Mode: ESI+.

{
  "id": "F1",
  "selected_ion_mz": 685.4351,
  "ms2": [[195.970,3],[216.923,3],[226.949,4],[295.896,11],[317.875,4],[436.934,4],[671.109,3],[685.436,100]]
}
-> The ion is C42H63NaO4P+. Another ion of the same compound would help confirm this. RT = 11.7 min

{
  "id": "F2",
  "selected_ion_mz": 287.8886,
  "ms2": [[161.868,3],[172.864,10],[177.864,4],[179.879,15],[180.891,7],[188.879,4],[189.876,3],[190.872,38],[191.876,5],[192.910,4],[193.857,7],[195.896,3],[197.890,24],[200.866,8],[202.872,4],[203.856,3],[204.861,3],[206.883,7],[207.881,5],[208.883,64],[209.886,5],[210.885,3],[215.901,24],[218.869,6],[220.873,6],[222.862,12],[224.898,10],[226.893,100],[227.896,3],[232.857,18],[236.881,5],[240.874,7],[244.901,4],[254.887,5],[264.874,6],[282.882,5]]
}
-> Likely inorganic or metal-containing ion. Estimated probability 0.80. RT = 13.3 min

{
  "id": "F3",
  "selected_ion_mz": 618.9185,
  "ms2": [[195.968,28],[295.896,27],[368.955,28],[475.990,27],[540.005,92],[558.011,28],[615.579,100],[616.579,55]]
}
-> Likely inorganic or metal-containing ion. A better scan would help confirm this. Estimated probability 0.78. RT = 12.5 min

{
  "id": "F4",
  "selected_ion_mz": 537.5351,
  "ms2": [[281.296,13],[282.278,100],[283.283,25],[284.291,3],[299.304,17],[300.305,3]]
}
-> [M+H]+ of C34H68N2O2; a weak lead is N-[2-(hexadecanoylamino)ethyl]hexadecanamide, CCCCCCCCCCCCCCCC(=O)NCCNC(=O)CCCCCCCCCCCCCCC or something close to it. Estimated probability 0.68. RT = 11.9 min.
Candidates for C34H68N2O2 [M+H]+, with the chance of each: N-[2-(hexadecanoylamino)ethyl]hexadecanamide, CCCCCCCCCCCCCCCC(=O)NCCNC(=O)CCCCCCCCCCCCCCC (68%); none of these (32%)
Annotated peaks: 282.278: C18H36NO+; 299.304: C18H39N2O+

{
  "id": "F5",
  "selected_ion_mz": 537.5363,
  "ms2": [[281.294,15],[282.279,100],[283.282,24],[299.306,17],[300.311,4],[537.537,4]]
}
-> [M+H]+ of C34H68N2O2; a weak lead is N-[2-(hexadecanoylamino)ethyl]hexadecanamide, CCCCCCCCCCCCCCCC(=O)NCCNC(=O)CCCCCCCCCCCCCCC or something close to it. Class: Fatty Acyls. Estimated probability 0.68. RT = 12.0 min.
Candidates for C34H68N2O2 [M+H]+, with the chance of each: N-[2-(hexadecanoylamino)ethyl]hexadecanamide, CCCCCCCCCCCCCCCC(=O)NCCNC(=O)CCCCCCCCCCCCCCC (68%); none of these (32%)
Annotated peaks: 281.294: C18H37N2+; 282.279: C18H36NO+; 299.306: C18H39N2O+; 537.537: precursor

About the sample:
Acquired on: maXis
Run type: blank
Method: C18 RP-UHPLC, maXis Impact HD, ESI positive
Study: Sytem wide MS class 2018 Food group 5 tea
Tags: tea, food, GFOP
